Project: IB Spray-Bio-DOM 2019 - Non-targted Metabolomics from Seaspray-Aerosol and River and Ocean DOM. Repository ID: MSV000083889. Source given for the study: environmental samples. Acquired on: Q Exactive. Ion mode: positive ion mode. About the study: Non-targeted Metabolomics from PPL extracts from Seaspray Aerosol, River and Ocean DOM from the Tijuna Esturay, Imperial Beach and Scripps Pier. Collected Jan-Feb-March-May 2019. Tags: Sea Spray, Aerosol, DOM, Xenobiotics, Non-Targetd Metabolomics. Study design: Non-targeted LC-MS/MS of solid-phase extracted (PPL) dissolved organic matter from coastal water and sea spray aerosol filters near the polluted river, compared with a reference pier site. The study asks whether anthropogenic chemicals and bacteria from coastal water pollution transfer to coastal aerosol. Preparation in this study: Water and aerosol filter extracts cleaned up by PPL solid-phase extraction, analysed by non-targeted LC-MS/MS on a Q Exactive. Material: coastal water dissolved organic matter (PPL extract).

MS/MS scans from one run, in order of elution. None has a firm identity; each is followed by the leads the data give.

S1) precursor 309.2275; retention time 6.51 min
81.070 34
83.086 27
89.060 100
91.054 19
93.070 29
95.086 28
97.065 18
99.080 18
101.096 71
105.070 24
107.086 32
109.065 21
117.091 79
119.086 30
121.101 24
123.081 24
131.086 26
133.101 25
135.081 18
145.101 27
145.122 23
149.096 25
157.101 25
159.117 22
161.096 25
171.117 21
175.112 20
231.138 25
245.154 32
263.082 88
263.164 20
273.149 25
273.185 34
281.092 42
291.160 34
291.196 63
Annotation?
Ion formula probably C15H33O6+.
Fragment ions: 81.070 = C6H9+; 83.086 = C6H11+; 89.060 = C4H9O2+; 91.054 = C7H7+; 93.070 = C7H9+; 95.086 = C7H11+; 97.065 = C6H9O+; 99.080 = C6H11O+; 101.096 = C6H13O+; 105.070 = C8H9+; 107.086 = C8H11+; 109.065 = C7H9O+; 117.091 = C6H13O2+; 119.086 = C9H11+; 121.101 = C9H13+; 123.081 = C8H11O+; 131.086 = C10H11+; 135.081 = C9H11O+; 145.101 = C11H13+; 145.122 = C8H17O2+; 149.096 = C10H13O+; 157.101 = C12H13+; 159.117 = C12H15+; 161.096 = C11H13O+

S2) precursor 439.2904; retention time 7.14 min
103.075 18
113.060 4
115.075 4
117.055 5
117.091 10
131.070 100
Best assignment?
C21H43O9+; most likely C21H42O9 as [M+H]+. No structure assigned.
Possible structures for C21H42O9 [M+H]+ (probability): 15% CC(O)COC(C)COC(C)COC(C)COC(C)COC(C)COC(C)C(=O)O (in silico); 9% CC(O)COC(C)COC(C)COC(C)COC(C)COC(C)COCCC(=O)O; 76% not listed
Fragment ions: 103.075 = C5H11O2+; 115.075 = C6H11O2+; 117.055 = C5H9O3+; 117.091 = C6H13O2+; 131.070 = C6H11O3+

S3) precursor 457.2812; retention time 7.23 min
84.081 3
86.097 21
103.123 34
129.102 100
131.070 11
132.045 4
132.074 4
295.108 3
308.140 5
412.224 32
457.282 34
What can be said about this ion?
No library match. Tentative formulas, best first: C25H37N4O4+ (score 0.54, explains 88%). If right, neutral C25H36N4O4, [M+H]+. Under C25H37N4O4+: assigned ions: 412.224 C23H30N3O4+, 132.045 C8H6NO+, 131.070 C6H11O3+, 129.102 C6H13N2O+, 103.123 C5H15N2+, 86.097 C5H12N+. Losses from the precursor: C2H7N to 412.224.

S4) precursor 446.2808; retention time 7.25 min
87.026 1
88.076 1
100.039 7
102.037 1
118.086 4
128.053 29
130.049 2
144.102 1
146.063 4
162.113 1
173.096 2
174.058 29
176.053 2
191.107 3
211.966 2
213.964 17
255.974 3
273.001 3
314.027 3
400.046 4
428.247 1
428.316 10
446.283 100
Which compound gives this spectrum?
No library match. No formula scored well. Fragments with one fitting formula: 118.086 C5H12NO2+, 100.039 C4H6NO2+.

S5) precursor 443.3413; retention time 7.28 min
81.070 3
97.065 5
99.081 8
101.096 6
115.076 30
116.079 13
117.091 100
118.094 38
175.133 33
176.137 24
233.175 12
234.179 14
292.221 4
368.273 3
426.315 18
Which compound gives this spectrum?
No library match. No formula scored well. Losses from the precursor: NH3 to 426.315. Fragments with one fitting formula: 117.091 C6H13O2+, 115.076 C6H11O2+, 101.096 C6H13O+, 99.081 C6H11O+, 97.065 C6H9O+.

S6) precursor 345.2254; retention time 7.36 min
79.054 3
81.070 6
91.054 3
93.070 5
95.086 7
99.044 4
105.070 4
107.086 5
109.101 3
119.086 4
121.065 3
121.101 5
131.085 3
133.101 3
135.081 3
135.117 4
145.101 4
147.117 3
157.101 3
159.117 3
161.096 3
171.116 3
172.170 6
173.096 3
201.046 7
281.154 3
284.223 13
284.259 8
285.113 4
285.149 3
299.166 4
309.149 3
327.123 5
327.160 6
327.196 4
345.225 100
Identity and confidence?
C16H34NaO6+; most likely C16H34O6 as [M+Na]+. No structure assigned. This ion alone may not settle the call.
Fragment ions: 79.054 = C6H7+; 81.070 = C6H9+; 91.054 = C7H7+; 93.070 = C7H9+; 95.086 = C7H11+; 99.044 = C5H7O2+; 105.070 = C8H9+; 107.086 = C8H11+; 109.101 = C8H13+; 119.086 = C9H11+; 121.065 = C8H9O+; 121.101 = C9H13+; 131.085 = C10H11+; 135.081 = C9H11O+; 135.117 = C10H15+; 145.101 = C11H13+; 147.117 = C11H15+; 157.101 = C12H13+; 159.117 = C12H15+; 161.096 = C11H13O+; 171.116 = C13H15+; 345.225 = precursor

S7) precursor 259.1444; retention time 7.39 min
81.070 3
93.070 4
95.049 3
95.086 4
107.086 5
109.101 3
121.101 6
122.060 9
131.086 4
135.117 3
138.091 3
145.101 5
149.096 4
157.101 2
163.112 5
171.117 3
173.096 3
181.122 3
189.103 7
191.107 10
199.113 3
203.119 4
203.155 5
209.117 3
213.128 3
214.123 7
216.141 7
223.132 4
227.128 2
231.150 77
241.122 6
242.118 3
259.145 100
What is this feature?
C15H19N2O2+; most likely C15H18N2O2 as [M+H]+. No structure assigned.
Fragment ions: 93.070 = C7H9+; 95.049 = C6H7O+; 95.086 = C7H11+; 107.086 = C8H11+; 121.101 = C9H13+; 122.060 = C7H8NO+; 131.086 = C10H11+; 138.091 = C8H12NO+; 145.101 = C11H13+; 149.096 = C10H13O+; 163.112 = C11H15O+; 173.096 = C12H13O+; 189.103 = C11H13N2O+; 191.107 = C12H15O2+; 203.119 = C12H15N2O+; 203.155 = C13H19N2+; 214.123 = C14H16NO+; 231.150 = C14H19N2O+; 259.145 = precursor

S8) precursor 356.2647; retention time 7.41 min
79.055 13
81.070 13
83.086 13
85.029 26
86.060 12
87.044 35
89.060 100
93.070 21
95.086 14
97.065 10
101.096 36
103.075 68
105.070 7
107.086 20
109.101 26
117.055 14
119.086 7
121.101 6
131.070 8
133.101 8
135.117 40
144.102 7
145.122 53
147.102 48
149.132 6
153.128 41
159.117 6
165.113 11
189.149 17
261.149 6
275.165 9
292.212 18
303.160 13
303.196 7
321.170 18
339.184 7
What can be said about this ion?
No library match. No formula scored well. Fragments with one fitting formula: 165.113 C7H17O4+, 153.128 C10H17O+, 149.132 C11H17+, 147.102 C7H15O3+, 145.122 C8H17O2+, 144.102 C7H14NO2+, 135.117 C10H15+, 131.070 C6H11O3+, 121.101 C9H13+, 119.086 C9H11+, 117.055 C5H9O3+, 109.101 C8H13+, 107.086 C8H11+, 105.070 C8H9+, 103.075 C5H11O2+, 101.096 C6H13O+, 97.065 C6H9O+, 95.086 C7H11+, 93.070 C7H9+, 89.060 C4H9O2+, 87.044 C4H7O2+, 86.060 C4H8NO+, 85.029 C4H5O2+, 83.086 C6H11+, 81.070 C6H9+, 79.055 C6H7+. Commonly read as 89.060 (polyethylene glycol unit), though other structures fit.

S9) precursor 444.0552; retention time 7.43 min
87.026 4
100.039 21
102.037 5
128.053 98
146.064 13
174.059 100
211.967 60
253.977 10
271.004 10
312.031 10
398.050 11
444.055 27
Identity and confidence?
[M+H]+ of C18H19Cl2N3O4S, probably Cc1onc(-c2c(Cl)cccc2Cl)c1C(=O)NCC1NC(C(=O)O)C(C)(C)S1. Likely class: Carboxylic acids and derivatives.
Possible structures for C18H19Cl2N3O4S [M+H]+ (probability): 74% Cc1onc(-c2c(Cl)cccc2Cl)c1C(=O)NCC1NC(C(=O)O)C(C)(C)S1; 26% not listed
Fragment ions: 100.039 = C4H6NO2+; 102.037 = C4H8NS+; 128.053 = C6H10NS+; 146.064 = C6H12NOS+; 174.059 = C7H12NO2S+; 211.967 = C9H4Cl2NO+; 271.004 = C11H9Cl2N2O2+; 312.031 = C13H12Cl2N3O2+; 398.050 = C17H18Cl2N3O2S+; 444.055 = precursor

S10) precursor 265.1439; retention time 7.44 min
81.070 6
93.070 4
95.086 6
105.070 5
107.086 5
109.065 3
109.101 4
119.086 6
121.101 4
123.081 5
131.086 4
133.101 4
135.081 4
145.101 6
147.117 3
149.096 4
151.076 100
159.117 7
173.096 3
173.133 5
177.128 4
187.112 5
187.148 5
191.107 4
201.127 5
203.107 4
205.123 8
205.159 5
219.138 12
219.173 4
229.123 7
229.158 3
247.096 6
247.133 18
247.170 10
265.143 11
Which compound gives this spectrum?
Likely Gamma-CEHC, Cc1c(O)cc2c(c1C)OC(C)(CCC(=O)O)CC2 or a close isomer (C15H20O4, [M+H]+).
Possible structures for C15H20O4 [M+H]+ (probability): 50% Gamma-CEHC, Cc1c(O)cc2c(c1C)OC(C)(CCC(=O)O)CC2; 7% Cc1cc(O)c(C)c2c1OC(C)(CCC(=O)O)CC2; 4% Cc1c(O)cc2c(c1C)OC(C)(C(C)C(=O)O)CC2; 39% not listed
Fragment ions: 81.070 = C6H9+; 93.070 = C7H9+; 95.086 = C7H11+; 105.070 = C8H9+; 107.086 = C8H11+; 119.086 = C9H11+; 121.101 = C9H13+; 123.081 = C8H11O+; 131.086 = C10H11+; 145.101 = C11H13+; 151.076 = C9H11O2+; 159.117 = C12H15+; 173.133 = C13H17+; 177.128 = C12H17O+; 187.112 = C13H15O+; 187.148 = C14H19+; 191.107 = C12H15O2+; 201.127 = C14H17O+; 205.123 = C13H17O2+; 219.138 = C14H19O2+; 229.123 = C15H17O2+; 247.133 = C15H19O3+; 265.143 = precursor

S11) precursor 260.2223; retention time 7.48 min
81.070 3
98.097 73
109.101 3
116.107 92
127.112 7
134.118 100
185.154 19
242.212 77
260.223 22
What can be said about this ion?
[M+H]+ of C14H29NO3; best candidate, uncertain: N,N-bis(2-hydroxypropyl)octanamide, CCCCCCCC(=O)N(CC(C)O)CC(C)O. Likely class: Fatty Acyls.
Possible structures for C14H29NO3 [M+H]+ (probability): 65% N,N-bis(2-hydroxypropyl)octanamide, CCCCCCCC(=O)N(CC(C)O)CC(C)O; 35% not listed
Fragment ions: 98.097 = C6H12N+; 116.107 = C6H14NO+; 127.112 = C8H15O+; 134.118 = C6H16NO2+; 185.154 = C11H21O2+; 242.212 = C14H28NO2+; 260.223 = precursor

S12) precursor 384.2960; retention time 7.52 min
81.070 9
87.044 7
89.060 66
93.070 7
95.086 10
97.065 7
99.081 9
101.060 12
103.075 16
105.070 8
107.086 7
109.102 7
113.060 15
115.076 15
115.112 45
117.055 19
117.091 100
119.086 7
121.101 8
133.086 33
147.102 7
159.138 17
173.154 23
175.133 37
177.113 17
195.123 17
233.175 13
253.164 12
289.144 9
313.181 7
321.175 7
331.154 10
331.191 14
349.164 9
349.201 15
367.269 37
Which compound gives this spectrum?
Ion formula probably C18H42NO7+.
Possible structures for C18H38O7 [M+NH4]+ (probability): 37% OCCCOCCCOCCCOCCCOCCCOCCCO; 63% not listed
Fragment ions: 81.070 = C6H9+; 87.044 = C4H7O2+; 89.060 = C4H9O2+; 93.070 = C7H9+; 95.086 = C7H11+; 97.065 = C6H9O+; 99.081 = C6H11O+; 101.060 = C5H9O2+; 103.075 = C5H11O2+; 105.070 = C8H9+; 107.086 = C8H11+; 109.102 = C8H13+; 113.060 = C6H9O2+; 115.076 = C6H11O2+; 115.112 = C7H15O+; 117.055 = C5H9O3+; 117.091 = C6H13O2+; 119.086 = C9H11+; 121.101 = C9H13+; 147.102 = C7H15O3+; 159.138 = C9H19O2+; 173.154 = C10H21O2+; 175.133 = C9H19O3+; 177.113 = C8H17O4+; 195.123 = C8H19O5+; 253.164 = C11H25O6+; 367.269 = C18H39O7+

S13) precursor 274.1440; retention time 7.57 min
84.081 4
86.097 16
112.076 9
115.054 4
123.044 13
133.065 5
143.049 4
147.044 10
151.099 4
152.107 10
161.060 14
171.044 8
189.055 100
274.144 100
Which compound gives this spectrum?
Tentatively O=C(C=CC=Cc1ccc(O)c(O)c1)N1CCCCC1 or a related isomer (C16H19NO3, [M+H]+).
Possible structures for C16H19NO3 [M+H]+ (probability): 37% O=C(C=CC=Cc1ccc(O)c(O)c1)N1CCCCC1; 3% O=C(C=CC=Cc1cccc(O)c1O)N1CCCCC1 (in silico); 60% not listed
Fragment ions: 86.097 = C5H12N+; 112.076 = C6H10NO+; 115.054 = C9H7+; 123.044 = C7H7O2+; 133.065 = C9H9O+; 147.044 = C9H7O2+; 152.107 = C9H14NO+; 161.060 = C10H9O2+; 171.044 = C11H7O2+; 189.055 = C11H9O3+; 274.144 = precursor

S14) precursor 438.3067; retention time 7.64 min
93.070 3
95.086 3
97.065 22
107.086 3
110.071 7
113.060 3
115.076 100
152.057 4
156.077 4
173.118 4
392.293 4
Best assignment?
Ion formula probably C21H44NO8+. This ion alone may not settle the call.
Fragment ions: 97.065 = C6H9O+; 115.076 = C6H11O2+; 173.118 = C9H17O3+

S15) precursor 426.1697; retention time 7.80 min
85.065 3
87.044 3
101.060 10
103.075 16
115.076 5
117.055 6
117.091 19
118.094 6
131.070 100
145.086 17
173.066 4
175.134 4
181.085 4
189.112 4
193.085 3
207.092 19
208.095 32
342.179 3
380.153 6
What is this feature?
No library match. No formula scored well. Fragments with one fitting formula: 145.086 C7H13O3+, 131.070 C6H11O3+, 117.091 C6H13O2+, 117.055 C5H9O3+, 103.075 C5H11O2+, 101.060 C5H9O2+.

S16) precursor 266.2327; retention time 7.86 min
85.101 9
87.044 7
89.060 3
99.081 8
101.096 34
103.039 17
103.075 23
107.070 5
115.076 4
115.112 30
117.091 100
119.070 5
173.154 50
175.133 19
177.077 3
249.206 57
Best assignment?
Tentatively Tri(propylene glycol) butyl ether, CCCCOCC(C)OCC(C)OCC(C)O or a related isomer (C13H28O4, [M+NH4]+). Likely class: Organooxygen compounds.
Possible structures for C13H28O4 [M+NH4]+ (probability): 23% 3-[3-(3-butoxypropoxy)propoxy]propan-1-ol, CCCCOCCCOCCCOCCCO; 5% Tri(propylene glycol) butyl ether, CCCCOCC(C)OCC(C)OCC(C)O; 72% not listed
Fragment ions: 85.101 = C6H13+; 87.044 = C4H7O2+; 99.081 = C6H11O+; 101.096 = C6H13O+; 103.039 = C4H7O3+; 103.075 = C5H11O2+; 107.070 = C4H11O3+; 115.076 = C6H11O2+; 115.112 = C7H15O+; 117.091 = C6H13O2+; 119.070 = C5H11O3+; 173.154 = C10H21O2+; 249.206 = C13H29O4+
